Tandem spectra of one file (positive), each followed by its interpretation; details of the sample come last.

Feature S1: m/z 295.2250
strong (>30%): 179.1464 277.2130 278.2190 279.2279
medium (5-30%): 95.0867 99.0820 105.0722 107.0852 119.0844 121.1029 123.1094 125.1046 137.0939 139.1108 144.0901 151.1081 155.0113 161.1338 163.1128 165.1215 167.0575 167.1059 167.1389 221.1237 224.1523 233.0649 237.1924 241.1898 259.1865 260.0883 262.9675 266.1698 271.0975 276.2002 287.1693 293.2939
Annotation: Best ion formula, uncertain: C18H31O3+. Some main peaks are unassigned, so the spectrum may be mixed. Retention 7.5 min.

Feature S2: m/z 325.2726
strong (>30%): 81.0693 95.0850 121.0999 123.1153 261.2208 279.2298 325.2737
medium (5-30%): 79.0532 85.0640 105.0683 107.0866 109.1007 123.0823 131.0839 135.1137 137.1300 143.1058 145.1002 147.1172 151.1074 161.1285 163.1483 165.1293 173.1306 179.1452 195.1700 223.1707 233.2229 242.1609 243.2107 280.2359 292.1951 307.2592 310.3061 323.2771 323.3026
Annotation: Composition C20H37O3+; not identified further. A better scan would help confirm this. Retention 7.6 min.
Assigned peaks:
- 325.2737 = C20H37O3+ (precursor)
- 279.2298 = C18H31O2+
- 261.2208 = C18H29O+
- 173.1306 = C13H17+
- 163.1483 = C12H19+
- 145.1002 = C11H13+
- 143.1058 = C8H15O2+
- 131.0839 = C10H11+
- 123.1153 = C9H15+
- 121.0999 = C9H13+
- 109.1007 = C8H13+
- 95.0850 = C7H11+
- 85.0640 = C5H9O+
- 81.0693 = C6H9+
- 79.0532 = C6H7+

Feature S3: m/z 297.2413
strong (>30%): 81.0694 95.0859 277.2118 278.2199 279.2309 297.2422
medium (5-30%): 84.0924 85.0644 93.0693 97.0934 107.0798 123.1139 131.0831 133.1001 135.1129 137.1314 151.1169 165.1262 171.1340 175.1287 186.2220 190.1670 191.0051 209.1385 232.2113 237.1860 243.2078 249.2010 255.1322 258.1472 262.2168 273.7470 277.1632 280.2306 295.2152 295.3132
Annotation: Best ion formula, uncertain: C18H33O3+. Some main peaks are unassigned, so the spectrum may be mixed. Retention 7.6 min.

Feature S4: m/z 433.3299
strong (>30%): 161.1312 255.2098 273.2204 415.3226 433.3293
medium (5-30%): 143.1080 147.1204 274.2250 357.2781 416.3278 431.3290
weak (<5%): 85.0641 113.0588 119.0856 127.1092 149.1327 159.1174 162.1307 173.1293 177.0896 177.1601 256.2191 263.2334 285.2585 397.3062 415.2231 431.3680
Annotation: [M+H]+ of C27H44O4; a weak lead is Barbourgenin, CC1C2C(CC3C4CCC5CC(O)CCC5(C)C4CCC32C)OC12CCC(CO)CO2 or something close to it. Retention 7.6 min.
Chance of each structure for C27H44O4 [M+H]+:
- Barbourgenin, CC1C2C(CC3C4CCC5CC(O)CCC5(C)C4CCC32C)OC12CCC(CO)CO2 (0.05)
- CC1C2C(CC3C4CCC5CC(O)CCC5(C)C4CCC32C)OC12CCC(C)(O)CO2 (0.05)
- CC1COC2(OC3CC4C5CCC6CC(O)CCC6(C)C5CCC4(C)C3C2C)C(O)C1 (0.04)
- CC1COC(C2(O)OC3CC4C5CCC6CC(O)CCC6(C)C5CCC4(C)C3C2C)C1 (0.03)
- other (0.83)
Assigned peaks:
- 433.3293 = C27H45O4+ (precursor)
- 397.3062 = C27H41O2+
- 357.2781 = C24H37O2+
- 273.2204 = C19H29O+
- 255.2098 = C19H27+
- 161.1312 = C12H17+
- 113.0588 = C6H9O2+
- 85.0641 = C5H9O+

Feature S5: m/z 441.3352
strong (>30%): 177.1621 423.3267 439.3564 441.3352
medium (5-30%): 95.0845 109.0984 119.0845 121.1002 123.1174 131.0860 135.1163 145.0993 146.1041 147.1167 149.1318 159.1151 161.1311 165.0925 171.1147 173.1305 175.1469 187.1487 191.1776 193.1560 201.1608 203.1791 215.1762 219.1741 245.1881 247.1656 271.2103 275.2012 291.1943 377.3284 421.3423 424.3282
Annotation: Composition C29H45O3+; not identified further. Retention 7.7 min.

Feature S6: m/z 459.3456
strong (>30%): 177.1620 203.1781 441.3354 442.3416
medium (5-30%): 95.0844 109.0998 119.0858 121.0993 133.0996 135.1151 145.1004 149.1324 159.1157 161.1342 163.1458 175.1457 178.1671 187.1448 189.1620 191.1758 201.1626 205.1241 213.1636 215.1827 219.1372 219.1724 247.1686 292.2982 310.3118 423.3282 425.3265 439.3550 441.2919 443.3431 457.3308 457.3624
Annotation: Likely formula C29H46O4 ([M+H]+, ion C29H47O4+). Retention 7.7 min.
Assigned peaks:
- 441.3354 = C29H45O3+
- 247.1686 = C16H23O2+
- 219.1724 = C15H23O+
- 219.1372 = C14H19O2+
- 213.1636 = C16H21+
- 203.1781 = C15H23+
- 201.1626 = C15H21+
- 189.1620 = C14H21+
- 177.1620 = C13H21+
- 159.1157 = C12H15+
- 149.1324 = C11H17+
- 145.1004 = C11H13+
- 133.0996 = C10H13+
- 119.0858 = C9H11+
- 109.0998 = C8H13+
- 95.0844 = C7H11+

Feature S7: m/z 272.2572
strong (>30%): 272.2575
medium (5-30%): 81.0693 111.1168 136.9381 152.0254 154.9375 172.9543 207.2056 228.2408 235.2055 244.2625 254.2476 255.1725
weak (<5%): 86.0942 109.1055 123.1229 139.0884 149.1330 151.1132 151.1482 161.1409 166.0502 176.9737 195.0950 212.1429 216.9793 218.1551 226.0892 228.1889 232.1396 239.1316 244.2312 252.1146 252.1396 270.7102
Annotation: Composition C16H34NO2+; not identified further. Retention 7.7 min.

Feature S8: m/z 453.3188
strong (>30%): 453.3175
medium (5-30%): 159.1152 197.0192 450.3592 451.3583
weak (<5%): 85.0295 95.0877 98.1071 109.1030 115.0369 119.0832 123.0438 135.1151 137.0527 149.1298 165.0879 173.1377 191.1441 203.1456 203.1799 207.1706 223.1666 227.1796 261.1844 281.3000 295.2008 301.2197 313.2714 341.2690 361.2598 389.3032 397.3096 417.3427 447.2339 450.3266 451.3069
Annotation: Neutral losses: HCl to 417.3427, CH2O2 + H2O to 389.3032. By mass alone: 123.0438 C7H7O2+. Retention 7.7 min.

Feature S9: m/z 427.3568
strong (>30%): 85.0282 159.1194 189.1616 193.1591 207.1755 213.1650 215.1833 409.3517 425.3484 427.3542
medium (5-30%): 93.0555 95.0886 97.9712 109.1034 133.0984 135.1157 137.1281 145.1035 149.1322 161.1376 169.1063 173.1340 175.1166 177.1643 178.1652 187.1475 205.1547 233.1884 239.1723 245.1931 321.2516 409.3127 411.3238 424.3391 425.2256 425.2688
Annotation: Best ion formula, uncertain: C29H47O2+. A better scan would help confirm this. Some main peaks are unassigned, so the spectrum may be mixed. Retention 7.7 min.

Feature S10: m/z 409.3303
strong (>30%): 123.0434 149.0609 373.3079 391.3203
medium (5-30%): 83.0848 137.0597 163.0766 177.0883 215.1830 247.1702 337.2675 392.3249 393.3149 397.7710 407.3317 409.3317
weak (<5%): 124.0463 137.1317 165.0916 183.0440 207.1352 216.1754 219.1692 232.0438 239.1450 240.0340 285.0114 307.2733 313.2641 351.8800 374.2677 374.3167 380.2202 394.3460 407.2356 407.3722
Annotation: Likely formula C25H44O4 ([M+H]+, ion C25H45O4+). Retention 7.7 min.
Assigned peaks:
- 409.3317 = C25H45O4+ (precursor)
- 391.3203 = C25H43O3+
- 373.3079 = C25H41O2+
- 137.1317 = C10H17+
- 137.0597 = C8H9O2+
- 123.0434 = C7H7O2+
- 83.0848 = C6H11+

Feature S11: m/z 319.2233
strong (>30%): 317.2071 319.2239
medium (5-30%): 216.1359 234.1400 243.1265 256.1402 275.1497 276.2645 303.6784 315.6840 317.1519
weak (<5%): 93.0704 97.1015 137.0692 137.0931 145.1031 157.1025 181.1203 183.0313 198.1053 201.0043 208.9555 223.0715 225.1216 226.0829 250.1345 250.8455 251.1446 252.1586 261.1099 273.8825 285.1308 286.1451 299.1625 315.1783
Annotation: Composition C18H32NaO3+; not identified further. This ion alone may not settle the call. Retention 7.7 min.

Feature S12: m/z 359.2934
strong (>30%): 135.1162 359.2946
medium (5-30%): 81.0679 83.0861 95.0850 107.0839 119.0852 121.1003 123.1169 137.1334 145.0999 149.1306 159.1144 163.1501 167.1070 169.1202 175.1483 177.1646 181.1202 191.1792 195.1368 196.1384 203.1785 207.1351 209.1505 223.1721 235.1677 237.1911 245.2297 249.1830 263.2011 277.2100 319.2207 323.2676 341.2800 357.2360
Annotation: Composition C24H39O2+; not identified further. A better scan would help confirm this. Retention 7.7 min.

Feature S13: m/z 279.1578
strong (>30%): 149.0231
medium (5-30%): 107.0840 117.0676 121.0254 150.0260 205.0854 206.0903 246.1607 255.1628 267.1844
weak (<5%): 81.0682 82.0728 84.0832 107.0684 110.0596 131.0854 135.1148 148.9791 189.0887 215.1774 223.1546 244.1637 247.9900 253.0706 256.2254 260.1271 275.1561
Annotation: [M+H]+ of C16H22O4; a weak lead is Dibutyl phthalate, CCCCOC(=O)c1ccccc1C(=O)OCCCC or something close to it. Class: Benzene and substituted derivatives. Retention 7.8 min.
Chance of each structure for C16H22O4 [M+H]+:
- Dibutyl phthalate, CCCCOC(=O)c1ccccc1C(=O)OCCCC (0.26)
- Diisobutyl phthalate, CC(C)COC(=O)c1ccccc1C(=O)OCC(C)C (0.04)
- other (0.70)
Assigned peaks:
- 205.0854 = C12H13O3+
- 149.0231 = C8H5O3+
- 107.0840 = C8H11+

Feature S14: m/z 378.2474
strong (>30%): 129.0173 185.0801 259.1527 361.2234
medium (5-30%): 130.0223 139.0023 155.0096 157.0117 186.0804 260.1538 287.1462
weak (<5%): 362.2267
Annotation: Likely Tributyl citrate, CCCCOC(=O)CC(O)(CC(=O)OCCCC)C(=O)OCCCC (C18H32O7, [M+NH4]+). Class: Carboxylic acids and derivatives. Retention 7.8 min.
Chance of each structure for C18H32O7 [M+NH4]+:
- Tributyl citrate, CCCCOC(=O)CC(O)(CC(=O)OCCCC)C(=O)OCCCC (0.71)
- dibutyl 2-(1-butylperoxyethenyl)-2-hydroxybutanedioate, C=C(OOCCCC)C(O)(CC(=O)OCCCC)C(=O)OCCCC (0.08)
- tris(2-methylpropyl) 2-hydroxypropane-1,2,3-tricarboxylate, CC(C)COC(=O)CC(O)(CC(=O)OCC(C)C)C(=O)OCC(C)C (0.07)
- CCCCOC(=O)CC(O)(CC(=O)OCC(C)C)C(=O)OCCCC (0.04)
- tributyl 1-hydroxypropane-1,2,3-tricarboxylate, CCCCOC(=O)CC(C(=O)OCCCC)C(O)C(=O)OCCCC (0.03)
- other (0.07)
Assigned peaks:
- 259.1527 = C13H23O5+
- 185.0801 = C9H13O4+
- 157.0117 = C6H5O5+
- 129.0173 = C5H5O4+

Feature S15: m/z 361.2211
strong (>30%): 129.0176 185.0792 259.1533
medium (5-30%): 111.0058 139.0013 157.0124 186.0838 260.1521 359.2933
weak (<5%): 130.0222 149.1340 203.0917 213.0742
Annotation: Likely Tributyl citrate, CCCCOC(=O)CC(O)(CC(=O)OCCCC)C(=O)OCCCC (C18H32O7, [M+H]+). Class: Carboxylic acids and derivatives. Retention 7.8 min.
Chance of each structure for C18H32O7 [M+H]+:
- Tributyl citrate, CCCCOC(=O)CC(O)(CC(=O)OCCCC)C(=O)OCCCC (0.86)
- other (0.14)
Assigned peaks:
- 259.1533 = C13H23O5+
- 185.0792 = C9H13O4+
- 157.0124 = C6H5O5+
- 129.0176 = C5H5O4+

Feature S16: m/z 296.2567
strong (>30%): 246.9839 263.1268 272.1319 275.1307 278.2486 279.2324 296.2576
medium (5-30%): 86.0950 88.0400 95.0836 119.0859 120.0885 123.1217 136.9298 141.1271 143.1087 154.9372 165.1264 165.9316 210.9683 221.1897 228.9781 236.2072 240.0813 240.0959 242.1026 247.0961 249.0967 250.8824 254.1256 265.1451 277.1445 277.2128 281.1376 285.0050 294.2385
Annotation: Best ion formula, uncertain: C18H34NO2+. Some main peaks are unassigned, so the spectrum may be mixed. Retention 7.8 min.

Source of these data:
Sample origin: Mus musculus
Acquired on: maXis
Preparation in this study: Tissue and biofluid extracts analysed by LC-MS/MS on a Bruker maXis qTOF; dilution series and pooled mixes included as quality controls.
Material: feces
Treatment: saline, Streptococcus
Data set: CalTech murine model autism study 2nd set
